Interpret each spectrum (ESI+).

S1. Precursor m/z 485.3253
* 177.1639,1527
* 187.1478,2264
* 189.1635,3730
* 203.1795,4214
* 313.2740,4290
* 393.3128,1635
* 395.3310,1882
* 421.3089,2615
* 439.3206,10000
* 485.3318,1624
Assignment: C30H45O5+; most likely C30H44O5 as [M+H]+. No structure assigned. RT = 413 s.
Peak assignments: 485.3318: precursor | 439.3206: C29H43O3+ (CH2O2 lost) | 421.3089: C29H41O2+ (CH2O2 + H2O lost) | 395.3310: C28H43O+ (C2H2O4 lost) | 313.2740: C19H37O3+ (C11H8O2 lost) | 203.1795: C15H23+ | 189.1635: C14H21+ | 187.1478: C14H19+ | 177.1639: C13H21+
Structure candidates for C30H44O5 [M+H]+, most likely first: C=C(C)C1CCC2(C(=O)O)CCC3(C(=O)O)C(CCC4C5(C)CCC(=O)C(C)(C)C5CCC43C)C12, p=0.20 | CC1CCC2(C(=O)O)CCC3(C)C(=CCC4C5(C)CCC(O)C(C)(C(=O)O)C5=CCC43C)C2C1C, p=0.04 | something else, p=0.76

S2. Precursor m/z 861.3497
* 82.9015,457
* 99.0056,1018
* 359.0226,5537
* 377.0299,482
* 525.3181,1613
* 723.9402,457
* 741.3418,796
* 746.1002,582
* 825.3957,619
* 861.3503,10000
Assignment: C41H58NaO18+; most likely C41H58O18 as [M+Na]+. No structure assigned. Another ion of the same compound would help confirm this. RT = 415 s.
Peak assignments: 861.3503: precursor | 525.3181: C30H46NaO6+ | 359.0226: C11H12NaO12+ | 99.0056: C2H4NaO3+

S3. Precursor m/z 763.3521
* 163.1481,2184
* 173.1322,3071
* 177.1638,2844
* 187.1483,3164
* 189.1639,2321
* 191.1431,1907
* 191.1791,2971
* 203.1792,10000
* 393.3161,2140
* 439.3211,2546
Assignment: Small ions: 173.1322 C13H17+, 163.1481 C12H19+. RT = 416 s

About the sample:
Organism: Ctenodon viscidulus
MS platform: Orbitrap Fusion
Setting: botanical garden, adult live plants
Title: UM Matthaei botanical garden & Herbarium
Tags: Plant peptides
